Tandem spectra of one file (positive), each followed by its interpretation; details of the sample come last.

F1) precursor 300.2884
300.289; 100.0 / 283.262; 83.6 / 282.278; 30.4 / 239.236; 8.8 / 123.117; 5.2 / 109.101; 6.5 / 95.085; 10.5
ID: Tentatively Palmitoylethanolamide, CCCCCCCCCCCCCCCC(=O)NCCO or a related isomer (C18H37NO2, [M+H]+). Likely class: Organonitrogen compounds. (p = 0.52). Elutes at 22.7 min.
Annotated peaks: 95.085: C7H11+; 109.101: C8H13+ loss of C10H25NO2; 123.117: C9H15+ loss of C9H23NO2; 239.236: C16H31O+ loss of C2H7NO; 282.278: C18H36NO+ loss of H2O; 283.262: C18H35O2+ loss of NH3; 300.289: C18H38NO2+ (precursor)
Candidates for C18H37NO2 [M+H]+, with the chance of each: Palmitoylethanolamide, CCCCCCCCCCCCCCCC(=O)NCCO 52%; 2-aminoethyl hexadecanoate, CCCCCCCCCCCCCCCC(=O)OCCN 4%; something else 44%

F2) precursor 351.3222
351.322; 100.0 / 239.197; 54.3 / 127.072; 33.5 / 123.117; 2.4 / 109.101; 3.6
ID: Low-mass fragments fit 109.101 C8H13+. Ranked ion formulas (unconfirmed): C21H44NaO2+, score 0.11. Elutes at 23.0 min.

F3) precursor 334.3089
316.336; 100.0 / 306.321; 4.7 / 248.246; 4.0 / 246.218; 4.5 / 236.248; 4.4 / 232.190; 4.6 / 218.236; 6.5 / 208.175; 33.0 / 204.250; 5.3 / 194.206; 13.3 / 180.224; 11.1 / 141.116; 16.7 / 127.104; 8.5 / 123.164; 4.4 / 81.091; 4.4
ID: Tentative composition C22H40NO+. Much of the strong signal is not assigned to this ion. Elutes at 23.1 min.

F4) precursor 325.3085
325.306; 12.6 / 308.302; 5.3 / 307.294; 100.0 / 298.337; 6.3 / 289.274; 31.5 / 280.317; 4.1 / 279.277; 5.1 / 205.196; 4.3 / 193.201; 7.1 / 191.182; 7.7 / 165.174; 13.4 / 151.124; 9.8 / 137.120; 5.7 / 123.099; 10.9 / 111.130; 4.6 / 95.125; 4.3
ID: Composition C21H41O2+; not identified further. A better scan would help confirm this. Elutes at 23.2 min.

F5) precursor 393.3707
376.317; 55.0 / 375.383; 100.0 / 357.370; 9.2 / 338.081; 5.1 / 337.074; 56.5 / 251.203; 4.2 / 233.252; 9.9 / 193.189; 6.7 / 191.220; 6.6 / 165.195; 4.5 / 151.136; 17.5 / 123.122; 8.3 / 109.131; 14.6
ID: Tentative composition C26H49O2+. A better scan would help confirm this. Much of the strong signal is not assigned to this ion. Elutes at 23.4 min.

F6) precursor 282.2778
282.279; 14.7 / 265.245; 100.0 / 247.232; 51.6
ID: Tentative composition C18H36NO+. Much of the strong signal is not assigned to this ion. Elutes at 23.4 min.

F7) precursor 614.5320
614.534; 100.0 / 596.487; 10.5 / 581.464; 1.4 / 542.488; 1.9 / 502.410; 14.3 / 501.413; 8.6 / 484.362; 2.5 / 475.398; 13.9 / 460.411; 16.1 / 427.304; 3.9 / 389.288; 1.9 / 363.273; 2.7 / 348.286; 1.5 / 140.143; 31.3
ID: Ranked ion formulas (unconfirmed): C36H72NO6+, score 0.75. Under C36H72NO6+: fragment formulas: 502.410 C28H56NO6+, 501.413 C29H57O6+, 475.398 C27H55O6+, 389.288 C21H41O6+, 363.273 C19H39O6+. Elutes at 23.5 min.

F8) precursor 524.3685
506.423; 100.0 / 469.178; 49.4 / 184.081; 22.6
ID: Tentative composition C26H55NO7P+. Much of the strong signal is not assigned to this ion. Elutes at 23.7 min.

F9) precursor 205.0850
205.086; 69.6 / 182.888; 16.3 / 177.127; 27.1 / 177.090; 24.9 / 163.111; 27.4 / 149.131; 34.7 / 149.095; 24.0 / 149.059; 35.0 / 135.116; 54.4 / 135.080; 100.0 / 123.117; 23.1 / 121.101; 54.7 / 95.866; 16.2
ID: Tentative composition C12H13O3+. (p = 0.71). Elutes at 23.7 min.
Annotated peaks: 121.101: C9H13+ loss of C3O3; 135.080: C9H11O+ loss of C3H2O2; 149.059: C9H9O2+ loss of C3H4O; 149.095: C10H13O+ loss of C2O2; 177.090: C11H13O2+ loss of CO; 205.086: C12H13O3+ (precursor)

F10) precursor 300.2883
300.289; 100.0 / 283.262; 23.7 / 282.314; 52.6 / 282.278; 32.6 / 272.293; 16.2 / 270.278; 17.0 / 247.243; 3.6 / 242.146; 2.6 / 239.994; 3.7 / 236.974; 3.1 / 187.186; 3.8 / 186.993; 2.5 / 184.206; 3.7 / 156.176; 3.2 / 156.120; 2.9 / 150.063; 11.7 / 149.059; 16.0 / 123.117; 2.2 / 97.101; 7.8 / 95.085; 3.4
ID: Composition C18H38NO2+; not identified further. (p = 0.98). Elutes at 23.8 min.
Annotated peaks: 95.085: C7H11+; 97.101: C7H13+; 123.117: C9H15+ loss of C9H23NO2; 184.206: C12H26N+ loss of C6H12O2; 270.278: C17H36NO+ loss of CH2O; 272.293: C17H38NO+ loss of CO; 282.278: C18H36NO+ loss of H2O; 283.262: C18H35O2+ loss of NH3; 300.289: C18H38NO2+ (precursor)
Candidates for C18H37NO2 [M+H]+, with the chance of each: 3-dehydro-sphinganine, CCCCCCCCCCCCCCCC(=O)C(N)CO 13%; something else 87%

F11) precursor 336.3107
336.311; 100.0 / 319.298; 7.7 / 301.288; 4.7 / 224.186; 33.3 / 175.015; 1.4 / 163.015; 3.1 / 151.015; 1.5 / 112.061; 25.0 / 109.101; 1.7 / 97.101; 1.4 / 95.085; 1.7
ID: [M+H]+ of C19H37N5; best candidate, uncertain: CC(C)(C)CC(C)(C)Nc1ncnc(NC(C)(C)CC(C)(C)C)n1. (p = 0.53). Elutes at 24.0 min.
Annotated peaks: 95.085: C7H11+; 97.101: C7H13+; 109.101: C8H13+; 224.186: C11H22N5+ loss of C8H16; 336.311: C19H38N5+ (precursor)
Candidates for C19H37N5 [M+H]+, with the chance of each: CC(C)(C)CC(C)(C)Nc1ncnc(NC(C)(C)CC(C)(C)C)n1 53%; 2-N,4-N-bis(2-ethylhexyl)-1,3,5-triazine-2,4-diamine, CCCCC(CC)CNc1ncnc(NCC(CC)CCCC)n1 6%; CCC(C)(C)C(C)(C)Nc1ncnc(NC(C)(C)C(C)(C)CC)n1 4%; something else 37%

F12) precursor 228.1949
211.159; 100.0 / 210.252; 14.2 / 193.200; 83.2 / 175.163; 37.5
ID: Tentative composition C13H26NO2+. Much of the strong signal is not assigned to this ion. Elutes at 24.2 min.

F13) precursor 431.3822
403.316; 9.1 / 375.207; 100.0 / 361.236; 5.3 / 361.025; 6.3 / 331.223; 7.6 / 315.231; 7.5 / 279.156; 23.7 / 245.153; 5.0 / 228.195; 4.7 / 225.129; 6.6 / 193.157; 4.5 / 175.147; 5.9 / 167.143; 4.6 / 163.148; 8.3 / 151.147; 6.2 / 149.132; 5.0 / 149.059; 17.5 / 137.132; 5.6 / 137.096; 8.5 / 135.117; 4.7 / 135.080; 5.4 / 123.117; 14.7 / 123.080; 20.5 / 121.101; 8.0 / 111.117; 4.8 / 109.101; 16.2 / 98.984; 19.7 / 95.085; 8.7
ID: Low-mass fragments fit 151.147 C11H19+, 137.132 C10H17+, 137.096 C9H13O+, 135.080 C9H11O+, 123.117 C9H15+, 123.080 C8H11O+, 121.101 C9H13+, 109.101 C8H13+, 95.085 C7H11+. Elutes at 24.2 min.

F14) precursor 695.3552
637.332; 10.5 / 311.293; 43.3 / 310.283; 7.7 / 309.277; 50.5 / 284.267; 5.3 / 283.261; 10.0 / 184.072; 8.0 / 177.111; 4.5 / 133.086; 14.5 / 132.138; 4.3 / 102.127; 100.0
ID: Low-mass fragments fit 133.086 C6H13O3+, 102.127 C6H16N+. Elutes at 24.3 min.

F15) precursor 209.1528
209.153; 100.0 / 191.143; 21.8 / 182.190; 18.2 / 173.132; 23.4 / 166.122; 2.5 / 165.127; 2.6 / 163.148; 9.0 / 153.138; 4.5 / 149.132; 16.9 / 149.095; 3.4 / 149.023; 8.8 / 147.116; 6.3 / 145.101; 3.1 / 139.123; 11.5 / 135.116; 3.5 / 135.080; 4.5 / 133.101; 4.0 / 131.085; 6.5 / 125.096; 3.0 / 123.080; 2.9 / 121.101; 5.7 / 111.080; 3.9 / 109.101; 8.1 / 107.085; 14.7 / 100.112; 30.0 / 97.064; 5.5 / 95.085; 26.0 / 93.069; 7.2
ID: Ion C13H21O2+, likely [M+H]+ of C13H20O2; structure open. (p = 0.75). Elutes at 24.3 min.
Annotated peaks: 93.069: C7H9+ loss of C6H12O2; 95.085: C7H11+ loss of C6H10O2; 97.064: C6H9O+ loss of C7H12O; 107.085: C8H11+ loss of C5H10O2; 109.101: C8H13+ loss of C5H8O2; 111.080: C7H11O+ loss of C6H10O; 121.101: C9H13+ loss of C4H8O2; 123.080: C8H11O+ loss of C5H10O; 125.096: C8H13O+ loss of C5H8O; 131.085: C10H11+ loss of C3H10O2; 133.101: C10H13+ loss of C3H8O2; 135.080: C9H11O+ loss of C4H10O; 135.116: C10H15+ loss of C3H6O2; 145.101: C11H13+ loss of C2H8O2; 147.116: C11H15+ loss of C2H6O2; 149.095: C10H13O+ loss of C3H8O; 149.132: C11H17+ loss of C2H4O2; 163.148: C12H19+ loss of CH2O2; 165.127: C11H17O+ loss of C2H4O; 173.132: C13H17+ loss of 2 H2O; 191.143: C13H19O+ loss of H2O; 209.153: C13H21O2+ (precursor)

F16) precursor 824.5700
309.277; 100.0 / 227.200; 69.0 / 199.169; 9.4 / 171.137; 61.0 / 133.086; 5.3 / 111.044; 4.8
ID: Tentative composition C42H82NO14+. (p = 0.70). Elutes at 24.3 min.
Annotated peaks: 111.044: C6H7O2+; 133.086: C6H13O3+; 171.137: C10H19O2+; 199.169: C12H23O2+; 227.200: C14H27O2+; 309.277: C20H37O2+
Candidates for C42H78O14 [M+NH4]+, with the chance of each: CCCCCCCCC=CCCCCCCCC(=O)OCCOCCOCCOCCOCCOCCOCCOCCOCCOC(=O)CCCCC(=O)O (in silico) 16%; something else 84%

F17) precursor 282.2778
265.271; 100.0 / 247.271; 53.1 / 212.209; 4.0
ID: Tentative composition C18H36NO+. A better scan would help confirm this. Much of the strong signal is not assigned to this ion. Elutes at 24.5 min.

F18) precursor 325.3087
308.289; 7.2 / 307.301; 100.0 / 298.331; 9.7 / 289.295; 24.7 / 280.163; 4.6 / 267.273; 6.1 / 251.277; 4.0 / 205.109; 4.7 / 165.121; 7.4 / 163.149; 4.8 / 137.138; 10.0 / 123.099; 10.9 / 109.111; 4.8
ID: Composition C21H41O2+; not identified further. A better scan would help confirm this. Elutes at 24.6 min.

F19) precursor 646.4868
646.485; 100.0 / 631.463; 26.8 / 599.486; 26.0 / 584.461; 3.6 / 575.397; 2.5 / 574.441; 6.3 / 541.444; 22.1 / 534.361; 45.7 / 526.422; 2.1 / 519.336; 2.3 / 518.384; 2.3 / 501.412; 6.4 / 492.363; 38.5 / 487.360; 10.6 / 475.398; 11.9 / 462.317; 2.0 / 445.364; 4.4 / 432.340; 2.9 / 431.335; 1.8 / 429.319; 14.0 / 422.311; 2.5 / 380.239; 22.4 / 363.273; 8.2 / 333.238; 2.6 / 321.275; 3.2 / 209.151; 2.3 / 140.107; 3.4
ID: Ranked ion formulas (unconfirmed): C35H68NO9+, score 0.53. Under C35H68NO9+: fragments: 541.444 C32H61O6+, 534.361 C27H52NO9+, 526.422 C34H56NO3+, 501.412 C29H57O6+, 487.360 C27H51O7+, 475.398 C27H55O6+, 431.335 C24H47O6+, 429.319 C24H45O6+, 422.311 C21H44NO7+, 363.273 C19H39O6+. Elutes at 24.7 min.

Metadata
Species: Homo sapiens
MS platform: LTQ Orbitrap Velos
Preparation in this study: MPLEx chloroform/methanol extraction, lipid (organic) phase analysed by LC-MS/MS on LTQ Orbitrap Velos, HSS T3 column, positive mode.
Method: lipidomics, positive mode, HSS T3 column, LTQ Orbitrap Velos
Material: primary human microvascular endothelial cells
Time: 24 h
Treatment: icMERS-CoV infection
Extract: MPLEx chloroform phase (lipids)
Project: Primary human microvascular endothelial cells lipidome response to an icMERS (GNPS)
Tags: omics, lipidomics, MERS-CoV
Accession: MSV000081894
